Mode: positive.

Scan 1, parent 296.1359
164.0932 100 C7H10N5+
296.1357 34 precursor
86.0965 19 C5H12N+
259.0959 7
173.0545 6
241.0859 5
165.0974 4
95.0856 4 C7H11+
81.0700 4 C6H9+
279.2312 4
273.0044 4
249.1068 4
69.0701 4
277.1049 3
71.0856 3
272.0817 3
217.0863 3
97.1012 3
277.2153 3
93.0699 3
109.1013 3
235.0913 3
67.0544 2
99.0804 2
260.0991 2
205.0843 2
121.1009 2
107.0854 2
Assignment: Tentatively n6-ethyladenosine, CCNc1ncnc2c1ncn2C1OC(CO)C(O)C1O or a related isomer (C12H17N5O4, [M+H]+). Likely class: Purine nucleosides. Estimated probability 0.52. Retention time: 51 s.
Candidates for C12H17N5O4 [M+H]+, with the chance of each: N6,N6-Dimethyladenosine, CN(C)c1ncnc2c1ncn2C1OC(CO)C(O)C1O 30%; n6-ethyladenosine, CCNc1ncnc2c1ncn2C1OC(CO)C(O)C1O 3%; other 67%

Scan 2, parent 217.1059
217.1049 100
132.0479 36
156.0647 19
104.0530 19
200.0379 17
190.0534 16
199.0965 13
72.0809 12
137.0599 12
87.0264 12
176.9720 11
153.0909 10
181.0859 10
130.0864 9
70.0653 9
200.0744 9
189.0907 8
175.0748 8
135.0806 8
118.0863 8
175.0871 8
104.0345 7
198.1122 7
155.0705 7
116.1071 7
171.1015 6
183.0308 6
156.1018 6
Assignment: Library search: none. No formula scored well. Neutral losses: H2O to 199.0965, 2 H2O to 181.0859, CH2O2 to 171.1015, CH2O2 + H2O to 153.0909. Low-mass fragments fit 171.1015 C9H15O3+, 156.1018 C8H14NO2+, 155.0705 C8H11O3+, 72.0809 C4H10N+, 70.0653 C4H8N+. Often a marker: 70.0653 (proline immonium); isomers are possible. Retention time: 50 s.

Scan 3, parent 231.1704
72.0809 100 C4H10N+
86.0965 70 C5H12N+
231.1708 13 precursor
132.1020 8 C6H14NO2+ (loss of C5H9NO)
116.0707 5 C5H10NO2+
185.1651 5 C10H21N2O+ (loss of CH2O2)
117.0742 4
87.0997 4
55.0546 4
118.0864 3
130.0864 2
151.0731 2
130.0500 2
73.0842 2
111.0442 2
203.0698 2
70.0651 2
81.0336 1
213.0923 1
186.1133 1
175.0747 1
147.0771 1
185.0122 1
191.0703 1
Assignment: Likely formula C11H22N2O3 ([M+H]+, ion C11H23N2O3+). Likely class: Carboxylic acids and derivatives. Estimated probability 0.99. Retention time: 52 s.
Candidates for C11H22N2O3 [M+H]+, with the chance of each: Valylleucine, CC(C)CC(NC(=O)C(N)C(C)C)C(=O)O 14%; ValylIsoleucine, CCC(C)C(NC(=O)C(N)C(C)C)C(=O)O 6%; other 80%

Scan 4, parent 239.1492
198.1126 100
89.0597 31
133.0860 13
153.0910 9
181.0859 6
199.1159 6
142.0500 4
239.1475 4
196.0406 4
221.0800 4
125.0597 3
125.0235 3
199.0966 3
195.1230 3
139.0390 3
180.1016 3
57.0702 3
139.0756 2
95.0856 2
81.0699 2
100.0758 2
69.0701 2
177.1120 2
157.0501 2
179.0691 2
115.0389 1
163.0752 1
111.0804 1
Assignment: Ion formula probably C10H23O6+. Much of the strong signal is not assigned to this ion. Retention time: 54 s.

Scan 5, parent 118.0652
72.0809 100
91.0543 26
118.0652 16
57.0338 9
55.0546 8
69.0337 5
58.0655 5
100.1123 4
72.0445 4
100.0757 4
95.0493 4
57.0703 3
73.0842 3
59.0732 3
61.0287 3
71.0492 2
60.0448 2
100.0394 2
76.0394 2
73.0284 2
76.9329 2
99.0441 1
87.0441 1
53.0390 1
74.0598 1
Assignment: Ion formula probably C8H8N+. Much of the strong signal is not assigned to this ion. Retention time: 51 s.

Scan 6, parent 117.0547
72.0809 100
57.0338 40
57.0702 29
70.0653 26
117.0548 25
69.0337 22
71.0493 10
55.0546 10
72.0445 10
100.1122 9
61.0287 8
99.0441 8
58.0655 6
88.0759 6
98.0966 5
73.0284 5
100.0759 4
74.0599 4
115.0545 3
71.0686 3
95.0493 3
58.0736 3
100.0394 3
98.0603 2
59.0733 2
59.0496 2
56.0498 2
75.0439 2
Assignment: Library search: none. No formula scored well. Neutral losses: CH2O2 to 71.0493, C2H4O2 to 57.0338. Low-mass fragments fit 99.0441 C5H7O2+, 72.0445 C3H6NO+, 71.0493 C4H7O+, 69.0337 C4H5O+, 61.0287 C2H5O2+, 57.0702 C4H9+, 57.0338 C3H5O+, 55.0546 C4H7+. Retention time: 53 s.

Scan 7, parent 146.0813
99.0442 100 C5H7O2+ (loss of CH5NO)
122.0193 52
100.0758 51 C5H10NO+ (loss of CH2O2)
118.0652 47
72.0809 30 C4H10N+ (loss of C2H2O3)
86.0965 29
71.0493 29 C4H7O+ (loss of C2H5NO2)
127.0391 27
91.0543 17
100.0474 16
85.0285 12 C4H5O2+ (loss of C2H7NO)
81.0336 10 C5H5O+ (loss of CH7NO2)
119.0856 9
128.0706 9 C6H10NO2+ (loss of H2O)
117.0703 9
100.1122 8
146.0807 8 precursor
85.0650 8 C5H9O+ (loss of CH3NO2)
56.9651 7
55.0546 6 C4H7+ (loss of C2H5NO3)
105.0703 6
128.0418 6
69.0336 6 C4H5O+ (loss of C2H7NO2)
124.0149 5
81.0700 5
103.0544 5
118.0865 5 C5H12NO2+ (loss of CO)
119.0494 4
Assignment: Likely formula C6H11NO3 ([M+H]+, ion C6H12NO3+). Estimated probability 0.81. Retention time: 52 s.

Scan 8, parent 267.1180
205.0811 100 C6H10N6NaO+ (loss of C2H6O2)
237.1071 23 C7H14N6NaO2+ (loss of CH2O)
136.0620 21 C5H6N5+
220.0491 15
74.0601 12 C3H8NO+
202.0387 10
267.1189 9 precursor
166.0863 8
175.0706 8
95.0857 5
120.0810 5
81.0699 4
203.0228 4
245.0492 3
123.0799 3
206.0851 3
69.0700 3
221.0338 3
71.0857 3
89.0598 3
173.0550 3
127.0390 2
57.0702 2
109.1014 2
244.0755 2
97.1014 2
99.0443 2
121.1013 2
Assignment: Likely formula C8H16N6O3 ([M+Na]+, ion C8H16N6NaO3+). This scan alone may not settle the call. Estimated probability 0.72. Retention time: 48 s.
Candidates for C8H16N6O3 [M+Na]+, with the chance of each: COCN(COC)c1nc(N)nc(NCO)n1 34%; COCNc1nc(NCO)nc(NCOC)n1 7%; COCNc1nc(N)nc(N(CO)COC)n1 4%; other 55%

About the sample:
Organism: Alternaria
MS platform: Q Exactive
Preparation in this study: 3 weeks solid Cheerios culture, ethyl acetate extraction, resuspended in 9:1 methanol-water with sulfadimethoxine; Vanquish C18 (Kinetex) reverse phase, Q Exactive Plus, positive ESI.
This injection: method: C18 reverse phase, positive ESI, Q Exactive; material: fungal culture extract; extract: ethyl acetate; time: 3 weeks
Study: Chemical and Genetic Fungal Diversity
